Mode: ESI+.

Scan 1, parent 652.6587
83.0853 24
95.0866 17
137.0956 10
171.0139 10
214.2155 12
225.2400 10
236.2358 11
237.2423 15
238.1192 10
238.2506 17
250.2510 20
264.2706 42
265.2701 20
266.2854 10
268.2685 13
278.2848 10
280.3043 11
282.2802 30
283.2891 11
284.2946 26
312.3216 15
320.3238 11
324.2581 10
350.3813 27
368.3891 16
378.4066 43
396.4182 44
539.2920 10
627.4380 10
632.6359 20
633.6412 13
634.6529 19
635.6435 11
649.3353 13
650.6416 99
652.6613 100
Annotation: Ion formula probably C42H86NO3+. Observed at 848 s.

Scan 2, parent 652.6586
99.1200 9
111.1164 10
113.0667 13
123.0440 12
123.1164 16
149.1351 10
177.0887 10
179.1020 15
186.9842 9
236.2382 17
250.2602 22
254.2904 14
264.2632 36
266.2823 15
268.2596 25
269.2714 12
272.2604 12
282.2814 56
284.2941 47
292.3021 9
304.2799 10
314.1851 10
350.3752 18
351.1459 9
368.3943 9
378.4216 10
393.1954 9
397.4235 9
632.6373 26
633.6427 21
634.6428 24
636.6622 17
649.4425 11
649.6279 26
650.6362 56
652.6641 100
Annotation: Small ions: 123.1164 C9H15+, 123.0440 C7H7O2+, 111.1164 C8H15+. No confident formula. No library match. Observed at 849 s.

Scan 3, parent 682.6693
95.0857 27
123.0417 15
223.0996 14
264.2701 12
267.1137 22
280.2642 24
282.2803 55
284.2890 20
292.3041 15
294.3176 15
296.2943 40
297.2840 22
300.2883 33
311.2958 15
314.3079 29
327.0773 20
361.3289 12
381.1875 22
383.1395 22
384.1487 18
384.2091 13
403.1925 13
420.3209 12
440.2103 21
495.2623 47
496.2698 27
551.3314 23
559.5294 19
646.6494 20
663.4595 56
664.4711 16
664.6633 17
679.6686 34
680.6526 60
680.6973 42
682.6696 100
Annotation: Ion formula probably C43H88NO4+. Observed at 849 s.

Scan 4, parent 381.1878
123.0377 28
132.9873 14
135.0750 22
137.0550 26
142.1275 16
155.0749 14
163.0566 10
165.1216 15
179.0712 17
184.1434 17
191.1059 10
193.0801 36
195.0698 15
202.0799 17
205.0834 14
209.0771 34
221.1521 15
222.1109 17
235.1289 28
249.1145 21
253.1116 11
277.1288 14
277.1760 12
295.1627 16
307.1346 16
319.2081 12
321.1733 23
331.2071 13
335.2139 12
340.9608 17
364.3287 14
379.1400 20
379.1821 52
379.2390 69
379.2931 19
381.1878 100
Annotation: Losses from the precursor: C6H10O4 to 235.1289. No confident formula. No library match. Observed at 850 s.

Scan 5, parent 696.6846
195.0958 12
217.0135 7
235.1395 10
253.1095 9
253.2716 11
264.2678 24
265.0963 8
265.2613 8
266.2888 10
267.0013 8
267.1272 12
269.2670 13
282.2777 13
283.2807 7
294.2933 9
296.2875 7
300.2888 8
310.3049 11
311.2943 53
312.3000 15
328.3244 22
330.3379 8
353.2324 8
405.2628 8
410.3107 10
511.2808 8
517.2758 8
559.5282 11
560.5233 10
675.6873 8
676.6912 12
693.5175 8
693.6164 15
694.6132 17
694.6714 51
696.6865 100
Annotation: Ion formula probably C44H90NO4+. This scan alone may not settle the call. Observed at 850 s.

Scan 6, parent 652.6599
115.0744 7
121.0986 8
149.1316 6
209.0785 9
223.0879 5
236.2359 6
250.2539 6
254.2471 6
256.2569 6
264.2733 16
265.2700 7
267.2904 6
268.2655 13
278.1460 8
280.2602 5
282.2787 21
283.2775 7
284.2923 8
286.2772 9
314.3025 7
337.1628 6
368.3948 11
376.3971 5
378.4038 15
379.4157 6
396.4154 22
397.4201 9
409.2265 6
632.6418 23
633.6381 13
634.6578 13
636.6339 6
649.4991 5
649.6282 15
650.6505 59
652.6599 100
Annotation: Ion formula probably C42H86NO3+. Observed at 850 s.

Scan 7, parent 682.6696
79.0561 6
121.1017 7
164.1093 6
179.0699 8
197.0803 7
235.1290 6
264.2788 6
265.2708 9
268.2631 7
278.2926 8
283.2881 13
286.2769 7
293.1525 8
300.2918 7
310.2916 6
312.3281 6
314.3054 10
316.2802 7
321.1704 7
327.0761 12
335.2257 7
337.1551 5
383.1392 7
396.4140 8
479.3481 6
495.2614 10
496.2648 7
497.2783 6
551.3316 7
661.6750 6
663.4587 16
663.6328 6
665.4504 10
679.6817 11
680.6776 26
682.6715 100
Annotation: Ion formula probably C43H88NO4+. This scan alone may not settle the call. Observed at 851 s.

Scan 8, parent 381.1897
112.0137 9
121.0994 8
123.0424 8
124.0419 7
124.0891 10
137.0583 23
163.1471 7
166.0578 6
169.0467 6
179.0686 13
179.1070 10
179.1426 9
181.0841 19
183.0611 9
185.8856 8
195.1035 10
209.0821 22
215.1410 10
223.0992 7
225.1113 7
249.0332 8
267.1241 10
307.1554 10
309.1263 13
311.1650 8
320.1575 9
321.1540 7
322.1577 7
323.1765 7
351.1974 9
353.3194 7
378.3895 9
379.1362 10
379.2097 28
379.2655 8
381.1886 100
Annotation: Ion formula probably C20H29O7+. This scan alone may not settle the call. Observed at 851 s.

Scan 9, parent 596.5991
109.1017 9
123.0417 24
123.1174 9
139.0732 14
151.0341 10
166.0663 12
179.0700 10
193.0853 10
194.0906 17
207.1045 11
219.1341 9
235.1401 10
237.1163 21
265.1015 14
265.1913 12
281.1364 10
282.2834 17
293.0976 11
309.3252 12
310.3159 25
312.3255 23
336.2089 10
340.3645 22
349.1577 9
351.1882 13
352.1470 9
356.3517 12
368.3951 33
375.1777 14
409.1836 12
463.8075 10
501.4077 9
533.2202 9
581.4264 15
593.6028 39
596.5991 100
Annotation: Small ions: 123.1174 C9H15+, 109.1017 C8H13+. No confident formula. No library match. Observed at 851 s.

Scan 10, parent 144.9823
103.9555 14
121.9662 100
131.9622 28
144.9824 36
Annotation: Ion formula probably C5H2N2NaS+. This spectrum alone may not be enough to confirm it. Some main peaks are unassigned, so the spectrum may be mixed. Observed at 851 s.

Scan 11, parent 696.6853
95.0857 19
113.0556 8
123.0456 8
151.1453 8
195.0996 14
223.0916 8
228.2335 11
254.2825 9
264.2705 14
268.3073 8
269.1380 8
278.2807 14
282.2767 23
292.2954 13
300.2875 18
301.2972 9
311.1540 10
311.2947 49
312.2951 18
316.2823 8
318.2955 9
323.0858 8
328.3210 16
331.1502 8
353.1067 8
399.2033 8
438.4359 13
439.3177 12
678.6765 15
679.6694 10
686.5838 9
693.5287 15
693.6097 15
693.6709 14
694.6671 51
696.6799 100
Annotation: Losses from the precursor: H2O to 678.6765. Small ions: 95.0857 C7H11+. No confident formula. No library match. Observed at 852 s.

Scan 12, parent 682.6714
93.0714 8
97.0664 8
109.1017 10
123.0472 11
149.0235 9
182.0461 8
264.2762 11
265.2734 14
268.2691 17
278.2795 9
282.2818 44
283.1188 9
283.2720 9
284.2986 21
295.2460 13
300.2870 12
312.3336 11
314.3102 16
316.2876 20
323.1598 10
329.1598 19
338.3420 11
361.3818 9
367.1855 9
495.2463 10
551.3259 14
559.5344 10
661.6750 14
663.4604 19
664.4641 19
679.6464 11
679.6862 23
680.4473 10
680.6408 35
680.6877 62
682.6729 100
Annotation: Ion formula probably C43H88NO4+. Some main peaks are unassigned, so the spectrum may be mixed. Observed at 852 s.

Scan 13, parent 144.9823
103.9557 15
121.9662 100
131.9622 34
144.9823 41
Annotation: Likely inorganic or metal-containing ion. This scan alone may not settle the call. Observed at 852 s.

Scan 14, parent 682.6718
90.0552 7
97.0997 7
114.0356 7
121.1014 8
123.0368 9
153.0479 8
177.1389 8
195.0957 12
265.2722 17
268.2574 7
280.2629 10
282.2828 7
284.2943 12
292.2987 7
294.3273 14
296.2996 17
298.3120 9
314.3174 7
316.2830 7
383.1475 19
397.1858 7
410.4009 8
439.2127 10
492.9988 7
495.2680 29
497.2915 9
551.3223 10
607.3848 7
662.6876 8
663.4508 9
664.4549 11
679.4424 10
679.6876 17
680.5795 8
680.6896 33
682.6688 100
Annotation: Ion formula probably C43H88NO4+. This scan alone may not settle the call. Some main peaks are unassigned, so the spectrum may be mixed. Observed at 854 s.

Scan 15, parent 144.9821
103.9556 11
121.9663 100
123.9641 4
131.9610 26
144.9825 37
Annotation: Likely inorganic or metal-containing ion. Observed at 855 s.

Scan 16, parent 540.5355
256.2625 29 C16H34NO+
257.2681 5
281.2944 6
282.2802 54 C18H36NO+
283.2644 17 C18H35O2+
284.2941 16 C18H38NO+
285.3014 3
299.3069 8
300.3035 6
311.2960 32 C20H39O2+
312.2982 5
537.5323 17
538.5338 16
540.5373 100 precursor
Annotation: Ion formula probably C34H70NO3+. This spectrum alone may not be enough to confirm it. Observed at 855 s.

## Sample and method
MS platform: maXis 4G
This injection: method: maXis 4G LC-MS; run type: blank
Dataset: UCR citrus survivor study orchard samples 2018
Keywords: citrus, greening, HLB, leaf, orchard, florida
